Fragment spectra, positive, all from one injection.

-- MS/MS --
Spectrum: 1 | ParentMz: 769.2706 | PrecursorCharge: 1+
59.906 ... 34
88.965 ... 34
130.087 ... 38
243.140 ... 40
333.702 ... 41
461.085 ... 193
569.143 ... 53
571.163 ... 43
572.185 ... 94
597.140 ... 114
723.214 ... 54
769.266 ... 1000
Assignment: C37H46NaO16+; most likely C37H46O16 as [M+Na]+. No structure assigned. A better scan would help confirm this. Estimated probability 0.89. tR 4.8 min.
Peak assignments: 461.085 C23H18NaO9+; 571.163 C23H32NaO15+; 572.185 C27H33NaO12+•; 597.140 C24H30NaO16+; 769.266 C37H46NaO16+ (precursor)
Candidates for C37H46O16 [M+Na]+, with the chance of each: COc1cc(C2OCC3C(c4cc(OC)c(OC(CO)C(O)c5ccc(OC6OC(CO)C(O)C(O)C6O)c(OC)c5)c(OC)c4)OCC23)ccc1O (in silico): 0.11; COc1cc(C2OC(c3cc(OC)c(OC(CO)C(O)c4ccc(OC5OC(CO)C(O)C(O)C5O)c(OC)c4)c(OC)c3)C3COCC23)ccc1O: 0.04; something else: 0.85

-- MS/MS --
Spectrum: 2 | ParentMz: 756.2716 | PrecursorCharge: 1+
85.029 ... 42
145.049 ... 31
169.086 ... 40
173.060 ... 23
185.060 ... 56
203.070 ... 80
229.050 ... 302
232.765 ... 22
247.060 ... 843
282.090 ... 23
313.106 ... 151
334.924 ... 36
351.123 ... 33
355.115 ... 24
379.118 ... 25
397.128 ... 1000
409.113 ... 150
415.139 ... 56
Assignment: Tentatively Picropodophyllin-4-O-, COc1cc(C2c3cc4c(cc3C(OC3OC(COC5OC(CO)C(O)C(O)C5O)C(O)C(O)C3O)C3COC(=O)C23)OCO4)cc(OC)c1OC or a related isomer (C34H42O18, [M+NH4]+). Likely class: Lignan lactones. Estimated probability 0.52. tR 4.9 min.
Peak assignments: 85.029 C4H5O2+; 169.086 C9H13O3+; 185.060 C12H9O2+; 203.070 C12H11O3+; 229.050 C13H9O4+; 247.060 C13H11O5+; 313.106 C18H17O5+; 397.128 C22H21O7+; 409.113 C19H21O10+; 415.139 C22H23O8+
Candidates for C34H42O18 [M+NH4]+, with the chance of each: Picropodophyllin-4-O-, COc1cc(C2c3cc4c(cc3C(OC3OC(COC5OC(CO)C(O)C(O)C5O)C(O)C(O)C3O)C3COC(=O)C23)OCO4)cc(OC)c1OC: 0.39; something else: 0.61

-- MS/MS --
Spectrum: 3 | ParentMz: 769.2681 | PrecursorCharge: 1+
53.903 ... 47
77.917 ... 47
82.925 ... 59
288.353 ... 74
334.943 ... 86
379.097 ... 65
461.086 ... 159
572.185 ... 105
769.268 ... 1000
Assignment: C37H46NaO16+; most likely C37H46O16 as [M+Na]+. No structure assigned. A better scan would help confirm this. Estimated probability 0.92. tR 4.8 min.
Peak assignments: 379.097 C25H15O4+; 461.086 C23H18NaO9+; 572.185 C27H33NaO12+•; 769.268 C37H46NaO16+ (precursor)
Candidates for C37H46O16 [M+Na]+, with the chance of each: COc1cc(C2OCC3C(c4cc(OC)c(OC(CO)C(O)c5ccc(OC6OC(CO)C(O)C(O)C6O)c(OC)c5)c(OC)c4)OCC23)ccc1O (in silico): 0.13; COc1cc(C2OC(c3cc(OC)c(OC(CO)C(O)c4ccc(OC5OC(CO)C(O)C(O)C5O)c(OC)c4)c(OC)c3)C3COCC23)ccc1O: 0.04; something else: 0.83

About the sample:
Organism: Podophyllum peltatum
MS platform: Orbitrap Fusion
Study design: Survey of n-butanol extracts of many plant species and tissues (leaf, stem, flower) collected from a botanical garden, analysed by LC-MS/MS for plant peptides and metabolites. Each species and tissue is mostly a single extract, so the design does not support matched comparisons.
Material: stem
Setting: botanical garden, adult live plants
Title: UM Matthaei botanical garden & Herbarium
